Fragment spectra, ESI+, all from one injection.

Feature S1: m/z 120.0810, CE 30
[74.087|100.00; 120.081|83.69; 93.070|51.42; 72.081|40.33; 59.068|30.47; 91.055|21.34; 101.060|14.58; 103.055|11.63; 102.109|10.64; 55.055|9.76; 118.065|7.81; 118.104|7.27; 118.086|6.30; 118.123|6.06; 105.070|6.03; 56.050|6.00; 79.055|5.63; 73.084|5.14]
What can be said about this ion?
Best ion formula, uncertain: C8H10N+. Eluted at 2.1 min.

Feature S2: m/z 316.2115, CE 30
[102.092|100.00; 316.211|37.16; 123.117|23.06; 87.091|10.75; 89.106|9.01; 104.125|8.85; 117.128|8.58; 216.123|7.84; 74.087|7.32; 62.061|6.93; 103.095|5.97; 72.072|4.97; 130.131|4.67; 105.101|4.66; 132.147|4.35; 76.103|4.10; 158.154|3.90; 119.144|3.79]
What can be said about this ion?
Best ion formula, uncertain: C16H30NO5+. Eluted at 2.2 min.
Annotated peaks: m/z 62.061 C2H8NO+; m/z 102.092 C5H12NO+; m/z 117.128 C7H17O+; m/z 123.117 C9H15+; m/z 216.123 C10H18NO4+; m/z 316.211 C16H30NO5+ precursor

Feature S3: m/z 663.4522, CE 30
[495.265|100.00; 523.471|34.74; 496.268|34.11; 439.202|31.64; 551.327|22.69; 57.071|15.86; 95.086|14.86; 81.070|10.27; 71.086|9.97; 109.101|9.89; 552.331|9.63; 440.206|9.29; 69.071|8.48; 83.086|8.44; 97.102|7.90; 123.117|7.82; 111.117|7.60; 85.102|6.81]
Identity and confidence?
[M+H]+ of C42H63O4P; a weak lead is tris(2,5-ditert-butylphenyl) phosphate, CC(C)(C)c1ccc(C(C)(C)C)c(OP(=O)(Oc2cc(C(C)(C)C)ccc2C(C)(C)C)Oc2cc(C(C)(C)C)ccc2C(C)(C)C)c1 or something close to it. Eluted at 2.1 min.
Annotated peaks: m/z 57.071 C4H9+; m/z 69.071 C5H9+; m/z 71.086 C5H11+; m/z 81.070 C6H9+; m/z 83.086 C6H11+; m/z 85.102 C6H13+; m/z 95.086 C7H11+; m/z 97.102 C7H13+; m/z 109.101 C8H13+; m/z 111.117 C8H15+; m/z 123.117 C9H15+; m/z 439.202 C26H32O4P+; m/z 495.265 C30H40O4P+; m/z 551.327 C34H48O4P+
Chance of each structure for C42H63O4P [M+H]+: 0.20 Tris(2,4-di-tert-butylphenyl)phosphate, CC(C)(C)c1ccc(OP(=O)(Oc2ccc(C(C)(C)C)cc2C(C)(C)C)Oc2ccc(C(C)(C)C)cc2C(C)(C)C)c(C(C)(C)C)c1; 0.11 tris(3,5-ditert-butylphenyl) phosphate, CC(C)(C)c1cc(OP(=O)(Oc2cc(C(C)(C)C)cc(C(C)(C)C)c2)Oc2cc(C(C)(C)C)cc(C(C)(C)C)c2)cc(C(C)(C)C)c1; 0.05 tris(2,3-ditert-butylphenyl) phosphate, CC(C)(C)c1cccc(OP(=O)(Oc2cccc(C(C)(C)C)c2C(C)(C)C)Oc2cccc(C(C)(C)C)c2C(C)(C)C)c1C(C)(C)C; 0.04 tris(3,4-ditert-butylphenyl) phosphate, CC(C)(C)c1ccc(OP(=O)(Oc2ccc(C(C)(C)C)c(C(C)(C)C)c2)Oc2ccc(C(C)(C)C)c(C(C)(C)C)c2)cc1C(C)(C)C; 0.03 tris(2,5-ditert-butylphenyl) phosphate, CC(C)(C)c1ccc(C(C)(C)C)c(OP(=O)(Oc2cc(C(C)(C)C)ccc2C(C)(C)C)Oc2cc(C(C)(C)C)ccc2C(C)(C)C)c1; 0.57 not listed

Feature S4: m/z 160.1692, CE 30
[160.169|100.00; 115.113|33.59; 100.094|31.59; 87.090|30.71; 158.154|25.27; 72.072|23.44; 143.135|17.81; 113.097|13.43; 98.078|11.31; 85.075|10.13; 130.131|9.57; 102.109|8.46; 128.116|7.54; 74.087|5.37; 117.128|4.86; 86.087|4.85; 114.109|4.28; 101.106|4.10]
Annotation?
Best ion formula, uncertain: C9H22NO+. Eluted at 2.1 min.

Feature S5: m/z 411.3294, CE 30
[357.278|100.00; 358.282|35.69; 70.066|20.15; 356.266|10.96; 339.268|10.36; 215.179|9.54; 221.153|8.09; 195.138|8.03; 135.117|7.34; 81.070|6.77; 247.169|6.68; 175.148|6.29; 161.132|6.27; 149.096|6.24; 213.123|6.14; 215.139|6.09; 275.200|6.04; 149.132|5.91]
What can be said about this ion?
Ion formula C24H44NO4+; adduct and structure open. The selected precursor is its M+1 isotope peak. Eluted at 2.2 min.

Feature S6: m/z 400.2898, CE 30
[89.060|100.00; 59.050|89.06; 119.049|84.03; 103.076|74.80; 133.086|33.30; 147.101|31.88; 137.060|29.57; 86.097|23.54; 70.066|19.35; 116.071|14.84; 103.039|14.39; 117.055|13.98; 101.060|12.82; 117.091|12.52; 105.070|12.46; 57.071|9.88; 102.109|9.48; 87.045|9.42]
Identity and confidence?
Best ion formula, uncertain: C18H42NO8+. The call may need more than this one scan. Eluted at 2.2 min.
Annotated peaks: m/z 57.071 C4H9+; m/z 59.050 C3H7O+; m/z 87.045 C4H7O2+; m/z 89.060 C4H9O2+; m/z 101.060 C5H9O2+; m/z 103.039 C4H7O3+; m/z 103.076 C5H11O2+; m/z 105.070 C8H9+; m/z 117.055 C5H9O3+; m/z 117.091 C6H13O2+; m/z 119.049 C8H7O+; m/z 133.086 C6H13O3+; m/z 137.060 C8H9O2+; m/z 147.101 C7H15O3+

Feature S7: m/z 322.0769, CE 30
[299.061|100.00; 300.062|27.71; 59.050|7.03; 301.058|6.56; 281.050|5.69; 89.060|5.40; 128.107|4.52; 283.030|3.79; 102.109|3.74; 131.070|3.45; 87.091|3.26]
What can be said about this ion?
Likely siloxane background ion. The spectrum may be mixed. Eluted at 2.2 min.

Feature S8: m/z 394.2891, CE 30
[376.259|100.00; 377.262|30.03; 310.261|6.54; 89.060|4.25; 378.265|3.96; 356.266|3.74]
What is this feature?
Tentatively CC(C)(C)C(=O)Nc1cc(NC(=O)C(C)(C)C)cc(NC(=O)C(C)(C)C)c1 (C21H33N3O3, [M+NH4]+). Likely class: Benzene and substituted derivatives. The selected precursor is its M+1 isotope peak. Eluted at 2.2 min.

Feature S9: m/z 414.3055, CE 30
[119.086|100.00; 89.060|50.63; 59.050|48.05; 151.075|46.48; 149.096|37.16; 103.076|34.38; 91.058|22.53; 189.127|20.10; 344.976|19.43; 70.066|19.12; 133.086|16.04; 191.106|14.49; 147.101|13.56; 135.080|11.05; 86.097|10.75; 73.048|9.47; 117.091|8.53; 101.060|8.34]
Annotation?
By mass alone: 119.086 C9H11+, 101.060 C5H9O2+, 89.060 C4H9O2+, 86.097 C5H12N+, 70.066 C4H8N+, 59.050 C3H7O+. Often a marker: 89.060 (polyethylene glycol unit), 70.066 (proline immonium); isomers are possible. Eluted at 2.2 min.

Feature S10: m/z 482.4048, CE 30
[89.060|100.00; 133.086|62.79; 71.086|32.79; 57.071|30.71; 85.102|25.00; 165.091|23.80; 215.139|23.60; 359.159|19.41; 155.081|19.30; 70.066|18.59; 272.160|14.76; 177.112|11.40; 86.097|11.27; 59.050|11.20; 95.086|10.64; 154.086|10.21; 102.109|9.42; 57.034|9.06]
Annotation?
Best ion formula, uncertain: C25H56NO7+. The call may need more than this one scan. Eluted at 2.1 min.
Annotated peaks: m/z 57.034 C3H5O+; m/z 57.071 C4H9+; m/z 59.050 C3H7O+; m/z 71.086 C5H11+; m/z 85.102 C6H13+; m/z 95.086 C7H11+; m/z 154.086 C8H12NO2+; m/z 165.091 C10H13O2+
Chance of each structure for C25H52O7 [M+NH4]+: 0.27 CCCCCCCCCCCCCOCCOCCOCCOCCOCCOCCO; 0.73 not listed

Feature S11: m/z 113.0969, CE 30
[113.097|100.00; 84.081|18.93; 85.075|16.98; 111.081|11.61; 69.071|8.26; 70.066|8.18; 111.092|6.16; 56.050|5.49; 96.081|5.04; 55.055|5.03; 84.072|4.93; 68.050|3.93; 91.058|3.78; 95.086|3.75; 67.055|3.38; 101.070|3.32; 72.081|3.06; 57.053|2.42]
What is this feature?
Mass differences fit H2O to 95.086, C2H6O to 67.055. By mass alone: 111.081 C7H11O+, 95.086 C7H11+, 84.081 C5H10N+, 72.081 C4H10N+, 70.066 C4H8N+, 69.071 C5H9+, 68.050 C4H6N+, 67.055 C5H7+, 56.050 C3H6N+, 55.055 C4H7+. Often a marker: 84.081 (lysine or pipecolate immonium), 70.066 (proline immonium); isomers are possible. Eluted at 2.2 min.

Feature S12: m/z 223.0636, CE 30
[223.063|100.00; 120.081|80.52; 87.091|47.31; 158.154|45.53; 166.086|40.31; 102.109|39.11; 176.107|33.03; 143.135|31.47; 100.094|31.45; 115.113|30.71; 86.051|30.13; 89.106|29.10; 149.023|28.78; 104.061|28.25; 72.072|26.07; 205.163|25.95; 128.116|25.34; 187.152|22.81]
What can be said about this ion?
By mass alone: 120.081 C8H10N+, 115.113 C7H15O+. Often a marker: 120.081 (phenylalanine immonium); isomers are possible. Eluted at 2.2 min.

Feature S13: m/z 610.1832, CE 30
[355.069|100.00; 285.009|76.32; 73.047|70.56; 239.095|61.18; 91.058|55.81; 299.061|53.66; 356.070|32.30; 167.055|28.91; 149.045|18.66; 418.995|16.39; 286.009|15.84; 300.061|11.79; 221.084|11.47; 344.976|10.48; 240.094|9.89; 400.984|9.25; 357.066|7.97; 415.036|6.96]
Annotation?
Likely siloxane background ion. Eluted at 2.2 min.

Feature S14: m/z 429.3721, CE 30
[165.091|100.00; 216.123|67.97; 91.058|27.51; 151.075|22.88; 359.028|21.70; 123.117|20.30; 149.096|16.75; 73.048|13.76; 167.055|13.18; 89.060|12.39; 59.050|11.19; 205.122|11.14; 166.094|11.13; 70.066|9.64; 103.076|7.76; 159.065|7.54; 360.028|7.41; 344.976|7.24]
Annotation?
Likely formula C29H48O2 ([M+H]+, ion C29H49O2+). Likely class: Prenol lipids. Eluted at 2.2 min.
Annotated peaks: m/z 59.050 C3H7O+; m/z 103.076 C5H11O2+; m/z 123.117 C9H15+; m/z 149.096 C10H13O+; m/z 151.075 C9H11O2+; m/z 165.091 C10H13O2+; m/z 205.122 C13H17O2+
Chance of each structure for C29H48O2 [M+H]+: 0.19 Cc1c(C)c2c(c(C)c1O)C=CC(C)(CCCC(C)CCCC(C)CCCC(C)C)O2; 0.81 not listed

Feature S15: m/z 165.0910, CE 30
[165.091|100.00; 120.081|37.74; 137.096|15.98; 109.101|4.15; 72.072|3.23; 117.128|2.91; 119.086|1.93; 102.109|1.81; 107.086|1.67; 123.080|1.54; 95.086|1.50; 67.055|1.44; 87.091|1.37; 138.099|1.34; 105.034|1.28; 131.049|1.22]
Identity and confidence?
Mass differences fit CO to 137.096. By mass alone: 120.081 C8H10N+, 119.086 C9H11+, 109.101 C8H13+. Often a marker: 120.081 (phenylalanine immonium); isomers are possible. Eluted at 2.2 min.

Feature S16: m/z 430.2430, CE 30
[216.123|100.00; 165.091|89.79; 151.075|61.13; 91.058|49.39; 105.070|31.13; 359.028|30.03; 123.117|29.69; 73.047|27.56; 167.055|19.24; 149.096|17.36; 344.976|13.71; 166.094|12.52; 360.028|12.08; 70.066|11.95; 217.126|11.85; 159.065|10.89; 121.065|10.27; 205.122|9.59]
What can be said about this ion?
Best ion formula, uncertain: C21H36NO8+. The call may need more than this one scan. Eluted at 2.1 min.
Annotated peaks: m/z 105.070 C8H9+; m/z 121.065 C8H9O+; m/z 123.117 C9H15+; m/z 149.096 C10H13O+; m/z 151.075 C9H11O2+; m/z 159.065 C7H11O4+; m/z 165.091 C10H13O2+; m/z 167.055 C5H11O6+; m/z 205.122 C13H17O2+; m/z 216.123 C10H18NO4+

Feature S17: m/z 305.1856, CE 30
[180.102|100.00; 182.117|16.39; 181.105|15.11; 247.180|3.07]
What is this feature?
Ranked ion formulas (unconfirmed): C17H25N2O3+ (score 0.50, explains 65%). Eluted at 2.2 min.

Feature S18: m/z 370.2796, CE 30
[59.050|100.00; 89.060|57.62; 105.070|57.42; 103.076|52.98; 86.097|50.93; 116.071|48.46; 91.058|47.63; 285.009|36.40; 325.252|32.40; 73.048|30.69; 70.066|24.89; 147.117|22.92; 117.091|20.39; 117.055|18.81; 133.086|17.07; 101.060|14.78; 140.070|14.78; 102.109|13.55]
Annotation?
Best ion formula, uncertain: C17H40NO7+. The call may need more than this one scan. The spectrum may be mixed. Eluted at 2.2 min.
Annotated peaks: m/z 59.050 C3H7O+; m/z 89.060 C4H9O2+; m/z 101.060 C5H9O2+; m/z 103.076 C5H11O2+; m/z 105.070 C8H9+; m/z 117.055 C5H9O3+; m/z 117.091 C6H13O2+; m/z 133.086 C6H13O3+; m/z 147.117 C11H15+

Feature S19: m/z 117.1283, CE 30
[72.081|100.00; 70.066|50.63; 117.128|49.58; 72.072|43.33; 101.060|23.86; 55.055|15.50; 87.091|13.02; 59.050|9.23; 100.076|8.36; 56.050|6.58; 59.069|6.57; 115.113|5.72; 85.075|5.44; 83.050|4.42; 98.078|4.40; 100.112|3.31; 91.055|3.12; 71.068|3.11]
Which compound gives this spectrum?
Mass differences fit C2H7N to 72.072. By mass alone: 115.113 C7H15O+, 72.081 C4H10N+, 59.050 C3H7O+. Eluted at 2.2 min.

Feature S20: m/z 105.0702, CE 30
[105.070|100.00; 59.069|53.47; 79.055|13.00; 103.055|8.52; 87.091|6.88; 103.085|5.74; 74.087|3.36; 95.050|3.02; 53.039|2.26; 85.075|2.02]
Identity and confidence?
Best ion formula, uncertain: C8H9+. Eluted at 2.2 min.

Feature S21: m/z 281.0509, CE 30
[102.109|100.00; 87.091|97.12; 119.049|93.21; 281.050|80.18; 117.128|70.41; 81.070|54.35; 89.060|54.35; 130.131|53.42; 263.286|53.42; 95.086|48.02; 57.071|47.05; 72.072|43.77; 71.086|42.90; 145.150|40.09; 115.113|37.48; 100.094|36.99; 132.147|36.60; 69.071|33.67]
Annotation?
By mass alone: 89.060 C4H9O2+, 71.086 C5H11+, 69.071 C5H9+, 57.071 C4H9+. Often a marker: 89.060 (polyethylene glycol unit); isomers are possible. The spectrum may be mixed. Eluted at 2.2 min.

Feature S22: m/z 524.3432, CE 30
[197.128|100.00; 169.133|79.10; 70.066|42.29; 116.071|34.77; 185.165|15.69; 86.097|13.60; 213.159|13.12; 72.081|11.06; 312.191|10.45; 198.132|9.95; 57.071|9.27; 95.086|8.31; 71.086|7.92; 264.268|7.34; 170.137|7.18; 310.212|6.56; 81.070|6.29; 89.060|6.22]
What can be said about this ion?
[M+H]+ of C26H45N5O6; a weak lead is CC(C)CC(NC(=O)C(N)C(C)C)C(=O)N1CCCC1C(=O)NC(C(=O)N1CCCC1C(=O)O)C(C)C or something close to it. Eluted at 2.2 min.
Annotated peaks: m/z 57.071 C4H9+; m/z 70.066 C4H8N+; m/z 71.086 C5H11+; m/z 72.081 C4H10N+; m/z 81.070 C6H9+; m/z 86.097 C5H12N+; m/z 95.086 C7H11+; m/z 116.071 C5H10NO2+; m/z 169.133 C9H17N2O+; m/z 185.165 C10H21N2O+; m/z 197.128 C10H17N2O2+; m/z 213.159 C11H21N2O2+; m/z 264.268 C18H34N+; m/z 310.212 C16H28N3O3+; m/z 312.191 C15H26N3O4+
Chance of each structure for C26H45N5O6 [M+H]+: 0.57 CC(C)CC(NC(=O)C(N)C(C)C)C(=O)N1CCCC1C(=O)NC(C(=O)N1CCCC1C(=O)O)C(C)C; 0.03 CCC(C)C(NC(=O)C(N)C(C)C)C(=O)N1CCCC1C(=O)NC(C(=O)N1CCCC1C(=O)O)C(C)C (in silico); 0.40 not listed

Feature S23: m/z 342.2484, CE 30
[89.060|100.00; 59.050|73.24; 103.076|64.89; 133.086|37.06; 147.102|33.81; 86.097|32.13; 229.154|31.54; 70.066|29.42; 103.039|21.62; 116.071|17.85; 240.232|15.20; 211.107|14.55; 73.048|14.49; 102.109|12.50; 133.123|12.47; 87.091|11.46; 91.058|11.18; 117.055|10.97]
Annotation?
Best ion formula, uncertain: C15H36NO7+. The call may need more than this one scan. The spectrum may be mixed. Eluted at 2.2 min.
Annotated peaks: m/z 59.050 C3H7O+; m/z 89.060 C4H9O2+; m/z 103.039 C4H7O3+; m/z 103.076 C5H11O2+; m/z 117.055 C5H9O3+; m/z 133.086 C6H13O3+; m/z 133.123 C7H17O2+; m/z 147.102 C7H15O3+

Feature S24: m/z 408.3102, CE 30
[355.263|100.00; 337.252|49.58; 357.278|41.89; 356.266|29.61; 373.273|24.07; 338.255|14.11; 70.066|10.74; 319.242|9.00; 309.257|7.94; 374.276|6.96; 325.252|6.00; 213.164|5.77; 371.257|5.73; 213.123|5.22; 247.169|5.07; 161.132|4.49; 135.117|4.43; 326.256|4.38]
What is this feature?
[M+NH4]+ of C24H38O4; a weak lead is 7alpha-hydroxy-3-oxo-5beta-cholan-24-oate, CC(CCC(=O)O)C1CCC2C3C(O)CC4CC(=O)CCC4(C)C3CCC12C or something close to it. Likely class: Steroids and steroid derivatives. Eluted at 2.2 min.
Annotated peaks: m/z 135.117 C10H15+; m/z 161.132 C12H17+; m/z 213.164 C16H21+; m/z 247.169 C16H23O2+; m/z 309.257 C23H33+; m/z 319.242 C24H31+; m/z 325.252 C23H33O+; m/z 337.252 C24H33O+; m/z 355.263 C24H35O2+; m/z 373.273 C24H37O3+
Chance of each structure for C24H38O4 [M+NH4]+: 0.20 7alpha-hydroxy-3-oxo-5beta-cholan-24-oate, CC(CCC(=O)O)C1CCC2C3C(O)CC4CC(=O)CCC4(C)C3CCC12C; 0.20 12alpha-hydroxy-3-oxo-5beta-cholan-24-oate, CC(CCC(=O)O)C1CCC2C3CCC4CC(=O)CCC4(C)C3CC(O)C12C; 0.06 3beta-Hydroxy-11-oxo-5beta-cholan-24-oic Acid, CC(CCC(=O)O)C1CCC2C3CCC4CC(O)CCC4(C)C3C(=O)CC12C; 0.05 CC(CCC(=O)O)C1CCC2C3CC(=O)C4CC(O)CCC4(C)C3CCC12C; 0.49 not listed

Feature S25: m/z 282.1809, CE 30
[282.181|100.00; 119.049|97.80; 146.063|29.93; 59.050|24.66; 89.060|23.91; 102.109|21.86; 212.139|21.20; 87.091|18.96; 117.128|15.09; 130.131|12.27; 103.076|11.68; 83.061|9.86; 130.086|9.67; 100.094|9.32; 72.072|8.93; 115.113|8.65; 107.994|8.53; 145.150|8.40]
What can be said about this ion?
Best ion formula, uncertain: C14H24N3O3+. The spectrum may be mixed. Eluted at 2.2 min.
Annotated peaks: m/z 59.050 C3H7O+; m/z 83.061 C4H7N2+; m/z 103.076 C5H11O2+; m/z 115.113 C7H15O+; m/z 117.128 C7H17O+; m/z 119.049 C8H7O+; m/z 130.086 C6H12NO2+; m/z 212.139 C10H18N3O2+; m/z 282.181 C14H24N3O3+ precursor

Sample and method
Sample origin: Mus musculus gut microbiota
MS platform: Thermo Q Exactive Orbitrap
Sample: method: HILIC positive mode; time: 24 h; material: culture medium of fecal microbiota; dose: 4 g/L; treatment: 13C-cellulose; matrix: Media
Dataset: Analysis of metabolites in gut microbioal culture media and microbial cells
